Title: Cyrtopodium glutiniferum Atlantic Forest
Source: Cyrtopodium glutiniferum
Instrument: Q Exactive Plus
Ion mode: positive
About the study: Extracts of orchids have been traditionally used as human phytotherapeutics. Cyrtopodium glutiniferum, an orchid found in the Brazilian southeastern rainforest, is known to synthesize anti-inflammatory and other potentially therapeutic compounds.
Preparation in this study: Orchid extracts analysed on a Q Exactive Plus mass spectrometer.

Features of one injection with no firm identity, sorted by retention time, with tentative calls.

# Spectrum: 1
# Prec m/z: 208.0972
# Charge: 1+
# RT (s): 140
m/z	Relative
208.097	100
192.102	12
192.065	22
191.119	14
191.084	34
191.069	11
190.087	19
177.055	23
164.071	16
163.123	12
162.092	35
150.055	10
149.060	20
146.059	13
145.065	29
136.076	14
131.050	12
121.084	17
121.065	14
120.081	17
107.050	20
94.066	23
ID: C11H14NO3+; most likely C11H13NO3 as [M+H]+. No structure assigned. Estimated probability 0.74.
Peak formulas, by exact mass: 94.066: C6H8N+; 107.050: C7H7O+; 120.081: C8H10N+; 121.065: C8H9O+; 131.050: C9H7O+; 136.076: C8H10NO+; 145.065: C10H9O+; 149.060: C9H9O2+; 150.055: C8H8NO2+; 162.092: C10H12NO+; 164.071: C9H10NO2+; 177.055: C10H9O3+; 190.087: C11H12NO2+; 208.097: precursor

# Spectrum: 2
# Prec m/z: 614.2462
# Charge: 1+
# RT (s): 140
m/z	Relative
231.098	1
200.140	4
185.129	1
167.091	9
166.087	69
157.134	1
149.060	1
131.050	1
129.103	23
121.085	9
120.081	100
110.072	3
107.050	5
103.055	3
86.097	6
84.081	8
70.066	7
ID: Small ions: 129.103 C6H13N2O+, 120.081 C8H10N+, 107.050 C7H7O+, 86.097 C5H12N+, 84.081 C5H10N+, 70.066 C4H8N+. Formula: undetermined. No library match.

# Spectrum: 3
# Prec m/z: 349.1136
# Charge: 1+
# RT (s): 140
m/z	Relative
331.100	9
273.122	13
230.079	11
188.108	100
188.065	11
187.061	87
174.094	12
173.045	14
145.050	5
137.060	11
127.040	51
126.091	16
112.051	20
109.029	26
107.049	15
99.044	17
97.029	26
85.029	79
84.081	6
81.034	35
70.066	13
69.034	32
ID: Neutral losses: C6H10O5 to 187.061. Small ions: 127.040 C6H7O3+, 112.051 C4H6N3O+, 109.029 C6H5O2+, 107.049 C7H7O+, 99.044 C5H7O2+, 97.029 C5H5O2+, 85.029 C4H5O2+, 84.081 C5H10N+, 81.034 C5H5O+, 70.066 C4H8N+. Formula: undetermined. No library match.

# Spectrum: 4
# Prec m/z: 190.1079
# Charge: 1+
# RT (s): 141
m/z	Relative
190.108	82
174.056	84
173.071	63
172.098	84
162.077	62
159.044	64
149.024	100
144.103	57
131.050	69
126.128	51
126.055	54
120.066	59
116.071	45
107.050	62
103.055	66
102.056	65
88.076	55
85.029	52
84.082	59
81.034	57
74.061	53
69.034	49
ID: Best ion formula, uncertain: C8H16NO4+. Estimated probability 0.89.
Peak formulas, by exact mass: 69.034: C4H5O+; 74.061: C3H8NO+; 81.034: C5H5O+; 84.082: C5H10N+; 85.029: C4H5O2+; 88.076: C4H10NO+; 102.056: C4H8NO2+; 107.050: C7H7O+; 116.071: C5H10NO2+; 120.066: C4H10NO3+; 126.055: C6H8NO2+; 144.103: C7H14NO2+; 162.077: C6H12NO4+; 172.098: C8H14NO3+; 190.108: precursor

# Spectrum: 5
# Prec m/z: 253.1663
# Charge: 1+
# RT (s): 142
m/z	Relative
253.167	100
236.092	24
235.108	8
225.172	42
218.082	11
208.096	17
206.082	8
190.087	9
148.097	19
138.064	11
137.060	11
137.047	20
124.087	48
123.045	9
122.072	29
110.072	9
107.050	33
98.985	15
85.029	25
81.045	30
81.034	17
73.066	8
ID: Neutral losses: CO to 225.172. Small ions: 137.047 C5H5N4O+, 124.087 C6H10N3+, 122.072 C6H8N3+, 110.072 C5H8N3+, 81.045 C4H5N2+, 73.066 C4H9O+. Formula: undetermined. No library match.

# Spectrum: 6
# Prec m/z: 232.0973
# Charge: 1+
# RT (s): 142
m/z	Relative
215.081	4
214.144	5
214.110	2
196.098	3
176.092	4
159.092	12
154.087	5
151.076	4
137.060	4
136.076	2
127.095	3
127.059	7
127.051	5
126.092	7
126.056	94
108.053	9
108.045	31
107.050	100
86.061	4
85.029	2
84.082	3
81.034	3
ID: C13H14NO3+; most likely C13H13NO3 as [M+H]+. No structure assigned. Estimated probability 0.82.
Peak formulas, by exact mass: 86.061: C4H8NO+; 107.050: C7H7O+; 108.045: C6H6NO+; 126.056: C6H8NO2+; 151.076: C9H11O2+

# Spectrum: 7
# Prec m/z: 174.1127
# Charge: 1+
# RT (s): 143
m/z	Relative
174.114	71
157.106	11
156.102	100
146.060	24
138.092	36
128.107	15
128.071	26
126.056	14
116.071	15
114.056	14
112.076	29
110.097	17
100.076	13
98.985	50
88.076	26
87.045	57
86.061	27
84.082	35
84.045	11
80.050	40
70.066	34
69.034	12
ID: C8H16NO3+; most likely C8H15NO3 as [M+H]+. No structure assigned. Estimated probability 0.85.
Peak formulas, by exact mass: 69.034: C4H5O+; 70.066: C4H8N+; 80.050: C5H6N+; 84.045: C4H6NO+; 84.082: C5H10N+; 86.061: C4H8NO+; 87.045: C4H7O2+; 88.076: C4H10NO+; 100.076: C5H10NO+; 110.097: C7H12N+; 112.076: C6H10NO+; 114.056: C5H8NO2+; 116.071: C5H10NO2+; 126.056: C6H8NO2+; 128.071: C6H10NO2+; 128.107: C7H14NO+; 138.092: C8H12NO+; 156.102: C8H14NO2+; 174.114: precursor

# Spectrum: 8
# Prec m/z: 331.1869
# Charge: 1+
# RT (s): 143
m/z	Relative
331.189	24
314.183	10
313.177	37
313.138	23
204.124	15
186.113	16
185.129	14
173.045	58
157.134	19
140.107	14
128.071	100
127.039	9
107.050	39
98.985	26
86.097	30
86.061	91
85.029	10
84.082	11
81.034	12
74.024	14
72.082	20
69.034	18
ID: Best ion formula, uncertain: C15H27N2O6+. Estimated probability 0.65.
Peak formulas, by exact mass: 69.034: C4H5O+; 72.082: C4H10N+; 74.024: C2H4NO2+; 81.034: C5H5O+; 84.082: C5H10N+; 85.029: C4H5O2+; 86.061: C4H8NO+; 86.097: C5H12N+; 107.050: C7H7O+; 127.039: C6H7O3+; 128.071: C6H10NO2+; 140.107: C8H14NO+; 157.134: C8H17N2O+; 173.045: C7H9O5+; 185.129: C9H17N2O2+; 186.113: C9H16NO3+; 204.124: C9H18NO4+; 331.189: precursor

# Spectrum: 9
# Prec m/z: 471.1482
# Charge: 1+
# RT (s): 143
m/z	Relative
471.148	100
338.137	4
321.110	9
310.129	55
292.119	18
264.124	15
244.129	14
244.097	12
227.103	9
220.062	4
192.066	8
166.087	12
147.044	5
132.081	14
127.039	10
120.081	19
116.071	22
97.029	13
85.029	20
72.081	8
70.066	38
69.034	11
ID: Small ions: 120.081 C8H10N+, 116.071 C5H10NO2+, 97.029 C5H5O2+, 85.029 C4H5O2+, 72.081 C4H10N+, 69.034 C4H5O+. Formula: undetermined. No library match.

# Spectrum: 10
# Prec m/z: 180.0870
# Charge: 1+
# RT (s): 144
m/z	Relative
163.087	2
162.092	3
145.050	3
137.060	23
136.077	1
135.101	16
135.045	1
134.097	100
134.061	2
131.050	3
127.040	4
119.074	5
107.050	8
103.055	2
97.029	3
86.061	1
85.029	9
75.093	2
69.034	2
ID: The ion is C6H14NO5+. This scan alone may not settle the call. Some main peaks are unassigned, so the spectrum may be mixed.

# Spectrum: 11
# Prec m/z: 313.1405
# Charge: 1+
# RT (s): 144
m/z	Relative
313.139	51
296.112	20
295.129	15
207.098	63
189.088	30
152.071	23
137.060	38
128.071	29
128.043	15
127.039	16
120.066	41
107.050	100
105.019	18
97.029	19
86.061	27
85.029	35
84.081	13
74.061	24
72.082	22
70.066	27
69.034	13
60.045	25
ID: C14H21N2O6+; most likely C14H20N2O6 as [M+H]+. No structure assigned. Estimated probability 0.77.
Peak formulas, by exact mass: 60.045: C2H6NO+; 69.034: C4H5O+; 70.066: C4H8N+; 72.082: C4H10N+; 74.061: C3H8NO+; 84.081: C5H10N+; 85.029: C4H5O2+; 86.061: C4H8NO+; 97.029: C5H5O2+; 105.019: C3H5O4+; 107.050: C7H7O+; 120.066: C4H10NO3+; 127.039: C6H7O3+; 128.071: C6H10NO2+; 137.060: C8H9O2+; 152.071: C8H10NO2+; 189.088: C7H13N2O4+; 207.098: C7H15N2O5+; 313.139: precursor

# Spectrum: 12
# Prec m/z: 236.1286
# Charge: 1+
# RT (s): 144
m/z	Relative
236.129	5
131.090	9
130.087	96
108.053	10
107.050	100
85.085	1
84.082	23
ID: C13H18NO3+; most likely C13H17NO3 as [M+H]+. No structure assigned. Estimated probability 0.88.
Peak formulas, by exact mass: 84.082: C5H10N+; 107.050: C7H7O+; 130.087: C6H12NO2+; 236.129: precursor

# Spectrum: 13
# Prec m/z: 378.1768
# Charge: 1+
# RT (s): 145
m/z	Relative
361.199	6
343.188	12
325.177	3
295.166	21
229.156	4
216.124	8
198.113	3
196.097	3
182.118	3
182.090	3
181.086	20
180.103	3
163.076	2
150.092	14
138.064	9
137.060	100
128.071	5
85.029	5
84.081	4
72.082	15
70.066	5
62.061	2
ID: Best ion formula, uncertain: C16H28NO9+. Estimated probability 0.54.
Peak formulas, by exact mass: 85.029: C4H5O2+; 137.060: C8H9O2+; 150.092: C9H12NO+; 181.086: C10H13O3+; 216.124: C10H18NO4+
Ranked candidates for C16H24O9 [M+NH4]+: 0.18 COc1cc(OC2OC(CO)C(O)C(O)C2O)ccc1CC(O)CO; 0.03 COc1cc(CC(O)CO)ccc1OC1OC(CO)C(O)C(O)C1O; 0.79 none of these

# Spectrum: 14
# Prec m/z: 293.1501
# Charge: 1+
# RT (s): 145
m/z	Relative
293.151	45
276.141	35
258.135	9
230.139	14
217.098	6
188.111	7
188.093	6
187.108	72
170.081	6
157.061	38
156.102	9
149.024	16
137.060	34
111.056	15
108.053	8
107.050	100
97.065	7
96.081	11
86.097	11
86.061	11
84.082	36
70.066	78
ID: Best ion formula, uncertain: C15H21N2O4+. This spectrum alone may not be enough to confirm it. Estimated probability 0.55.
Peak formulas, by exact mass: 70.066: C4H8N+; 84.082: C5H10N+; 86.061: C4H8NO+; 86.097: C5H12N+; 96.081: C6H10N+; 97.065: C6H9O+; 107.050: C7H7O+; 111.056: C5H7N2O+; 137.060: C8H9O2+; 149.024: C8H5O3+; 156.102: C8H14NO2+; 157.061: C6H9N2O3+; 170.081: C8H12NO3+; 187.108: C8H15N2O3+; 188.093: C8H14NO4+; 217.098: C12H13N2O2+; 293.151: precursor

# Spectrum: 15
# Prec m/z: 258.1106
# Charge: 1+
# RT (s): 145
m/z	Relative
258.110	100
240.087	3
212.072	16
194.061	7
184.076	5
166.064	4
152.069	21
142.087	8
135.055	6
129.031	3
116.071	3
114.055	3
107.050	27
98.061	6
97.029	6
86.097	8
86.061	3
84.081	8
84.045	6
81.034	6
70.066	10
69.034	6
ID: Tentatively O=C(O)C1(NCc2ccccc2O)CCCC1 or a related isomer (C13H17NO3, [M+Na]+). Estimated probability 0.51.
Peak formulas, by exact mass: 69.034: C4H5O+; 70.066: C4H8N+; 81.034: C5H5O+; 84.045: C4H6NO+; 84.081: C5H10N+; 86.061: C4H8NO+; 86.097: C5H12N+; 97.029: C5H5O2+; 98.061: C5H8NO+; 107.050: C7H7O+; 114.055: C5H8NO2+; 116.071: C5H10NO2+; 129.031: C7H6NaO+; 142.087: C7H12NO2+; 152.069: C6H11NNaO2+; 166.064: C10H9NNa+; 184.076: C12H10NO+; 258.110: precursor

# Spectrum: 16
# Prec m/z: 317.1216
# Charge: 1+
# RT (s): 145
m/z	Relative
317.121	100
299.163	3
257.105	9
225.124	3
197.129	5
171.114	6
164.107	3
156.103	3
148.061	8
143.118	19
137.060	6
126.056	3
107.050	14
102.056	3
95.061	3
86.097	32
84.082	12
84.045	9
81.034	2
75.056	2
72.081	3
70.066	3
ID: Small ions: 171.114 C8H15N2O2+, 156.103 C8H14NO2+, 143.118 C7H15N2O+, 126.056 C6H8NO2+, 107.050 C7H7O+, 102.056 C4H8NO2+, 95.061 C5H7N2+, 86.097 C5H12N+, 84.082 C5H10N+, 84.045 C4H6NO+, 81.034 C5H5O+, 75.056 C2H7N2O+, 72.081 C4H10N+, 70.066 C4H8N+. Formula: undetermined. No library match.

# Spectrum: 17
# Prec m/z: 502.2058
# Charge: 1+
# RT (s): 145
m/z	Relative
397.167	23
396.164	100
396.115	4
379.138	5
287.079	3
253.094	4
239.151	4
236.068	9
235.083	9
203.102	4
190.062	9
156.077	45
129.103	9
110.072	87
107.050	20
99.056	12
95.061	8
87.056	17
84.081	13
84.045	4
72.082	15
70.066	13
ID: Small ions: 156.077 C6H10N3O2+, 129.103 C6H13N2O+, 110.072 C5H8N3+, 107.050 C7H7O+, 99.056 C4H7N2O+, 87.056 C3H7N2O+, 84.081 C5H10N+, 72.082 C4H10N+, 70.066 C4H8N+. Formula: undetermined. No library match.

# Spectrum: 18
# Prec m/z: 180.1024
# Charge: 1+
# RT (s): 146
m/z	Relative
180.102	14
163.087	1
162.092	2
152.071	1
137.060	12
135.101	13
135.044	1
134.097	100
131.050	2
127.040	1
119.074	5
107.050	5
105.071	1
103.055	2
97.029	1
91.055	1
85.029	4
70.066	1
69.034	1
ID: Tentatively N-Methylphenylalanine, CNC(Cc1ccccc1)C(=O)O (C10H13NO2, [M+H]+). Likely class: Carboxylic acids and derivatives. Estimated probability 0.62.
Peak formulas, by exact mass: 107.050: C7H7O+; 134.097: C9H12N+; 137.060: C8H9O2+; 180.102: precursor
Ranked candidates for C10H13NO2 [M+H]+: 0.62 N-Methylphenylalanine, CNC(Cc1ccccc1)C(=O)O; 0.38 none of these

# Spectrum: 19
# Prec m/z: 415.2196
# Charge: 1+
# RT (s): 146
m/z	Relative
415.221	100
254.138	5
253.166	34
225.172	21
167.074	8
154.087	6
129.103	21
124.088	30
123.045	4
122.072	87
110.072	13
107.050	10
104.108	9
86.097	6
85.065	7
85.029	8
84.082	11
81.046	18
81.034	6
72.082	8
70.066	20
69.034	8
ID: Best ion formula, uncertain: C18H31N4O7+. This spectrum alone may not be enough to confirm it. Estimated probability 0.61.
Peak formulas, by exact mass: 69.034: C4H5O+; 70.066: C4H8N+; 72.082: C4H10N+; 81.034: C5H5O+; 81.046: C4H5N2+; 84.082: C5H10N+; 85.029: C4H5O2+; 85.065: C5H9O+; 86.097: C5H12N+; 104.108: C5H14NO+; 107.050: C7H7O+; 110.072: C5H8N3+; 122.072: C6H8N3+; 123.045: C7H7O2+; 124.088: C6H10N3+; 129.103: C6H13N2O+; 154.087: C8H12NO2+; 225.172: C11H21N4O+; 253.166: C11H25O6+; 415.221: precursor

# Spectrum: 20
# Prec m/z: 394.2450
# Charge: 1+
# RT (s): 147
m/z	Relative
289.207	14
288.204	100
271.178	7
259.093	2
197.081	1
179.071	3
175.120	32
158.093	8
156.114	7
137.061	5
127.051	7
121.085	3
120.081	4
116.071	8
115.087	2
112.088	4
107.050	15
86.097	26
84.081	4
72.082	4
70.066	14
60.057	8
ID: Best ion formula, uncertain: C19H32N5O4+. Estimated probability 0.52.
Peak formulas, by exact mass: 70.066: C4H8N+; 86.097: C5H12N+; 107.050: C7H7O+; 116.071: C5H10NO2+; 127.051: C5H7N2O2+; 137.061: C8H9O2+; 156.114: C7H14N3O+; 158.093: C6H12N3O2+; 175.120: C6H15N4O2+; 271.178: C12H23N4O3+; 288.204: C12H26N5O3+

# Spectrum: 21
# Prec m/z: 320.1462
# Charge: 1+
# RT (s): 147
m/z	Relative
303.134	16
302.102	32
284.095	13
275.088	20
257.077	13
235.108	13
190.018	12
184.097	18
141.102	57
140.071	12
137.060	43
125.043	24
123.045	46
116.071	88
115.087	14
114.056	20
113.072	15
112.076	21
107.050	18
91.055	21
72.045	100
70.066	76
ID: Neutral losses: C2H7N to 275.088. Small ions: 123.045 C7H7O2+, 116.071 C5H10NO2+, 115.087 C5H11N2O+, 114.056 C5H8NO2+, 113.072 C5H9N2O+, 112.076 C6H10NO+, 107.050 C7H7O+, 91.055 C7H7+, 72.045 C3H6NO+. Formula: undetermined. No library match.

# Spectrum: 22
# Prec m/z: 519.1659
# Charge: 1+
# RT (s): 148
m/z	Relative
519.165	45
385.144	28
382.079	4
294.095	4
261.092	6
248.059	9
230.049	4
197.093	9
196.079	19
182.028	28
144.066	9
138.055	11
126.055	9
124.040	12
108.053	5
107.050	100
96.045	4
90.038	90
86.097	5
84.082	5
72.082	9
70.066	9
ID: Small ions: 138.055 C7H8NO2+, 126.055 C6H8NO2+, 124.040 C6H6NO2+, 107.050 C7H7O+, 84.082 C5H10N+, 72.082 C4H10N+. Formula: undetermined. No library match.
